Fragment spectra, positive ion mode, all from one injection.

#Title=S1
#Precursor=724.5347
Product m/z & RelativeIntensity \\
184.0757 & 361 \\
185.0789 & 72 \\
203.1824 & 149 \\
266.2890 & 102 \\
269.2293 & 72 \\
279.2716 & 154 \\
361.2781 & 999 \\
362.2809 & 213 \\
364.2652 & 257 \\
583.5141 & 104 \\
Losses from the precursor: C2H8NO4P to 583.5141. RT = 12.3 min

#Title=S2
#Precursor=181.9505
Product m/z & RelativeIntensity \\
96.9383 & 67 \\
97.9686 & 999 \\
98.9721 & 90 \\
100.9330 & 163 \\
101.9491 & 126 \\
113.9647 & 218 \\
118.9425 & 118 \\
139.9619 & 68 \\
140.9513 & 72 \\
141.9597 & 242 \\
Reads as inorganic or metal-containing ion. (p = 0.80). RT = 16.8 min

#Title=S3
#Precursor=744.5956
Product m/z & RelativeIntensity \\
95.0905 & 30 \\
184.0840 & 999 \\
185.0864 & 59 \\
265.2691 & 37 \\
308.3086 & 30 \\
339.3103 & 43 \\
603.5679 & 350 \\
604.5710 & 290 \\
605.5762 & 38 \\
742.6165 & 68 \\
Tentative composition C42H83NO7P+. This scan alone may not settle the call. Some main peaks are unassigned, so the spectrum may be mixed. RT = 12.8 min

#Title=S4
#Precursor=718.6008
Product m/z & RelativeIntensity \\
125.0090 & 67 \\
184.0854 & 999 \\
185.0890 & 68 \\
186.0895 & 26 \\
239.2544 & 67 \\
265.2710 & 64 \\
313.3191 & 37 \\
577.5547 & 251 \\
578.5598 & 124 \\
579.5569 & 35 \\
Tentative composition C44H80NO6+. This scan alone may not settle the call. Some main peaks are unassigned, so the spectrum may be mixed. RT = 12.6 min

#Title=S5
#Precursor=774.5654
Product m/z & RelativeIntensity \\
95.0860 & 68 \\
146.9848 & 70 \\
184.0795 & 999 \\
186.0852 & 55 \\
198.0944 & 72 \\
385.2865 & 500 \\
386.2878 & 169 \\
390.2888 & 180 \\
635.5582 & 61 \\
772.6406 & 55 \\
Tentative composition C42H81NO9P+. This scan alone may not settle the call. Some main peaks are unassigned, so the spectrum may be mixed. RT = 12.3 min

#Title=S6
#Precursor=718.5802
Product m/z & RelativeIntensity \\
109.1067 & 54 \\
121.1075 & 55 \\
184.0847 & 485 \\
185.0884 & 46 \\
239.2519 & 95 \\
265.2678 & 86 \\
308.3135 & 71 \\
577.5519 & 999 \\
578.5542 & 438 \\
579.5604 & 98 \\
Tentative composition C40H80NO9+. This scan alone may not settle the call. (p = 0.66). RT = 12.7 min

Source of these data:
Organism: Homo sapiens
Acquired on: maXis
Study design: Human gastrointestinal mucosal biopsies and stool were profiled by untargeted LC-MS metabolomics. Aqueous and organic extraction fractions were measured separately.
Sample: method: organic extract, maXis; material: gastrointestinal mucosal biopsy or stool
Title: Human dataset
Repository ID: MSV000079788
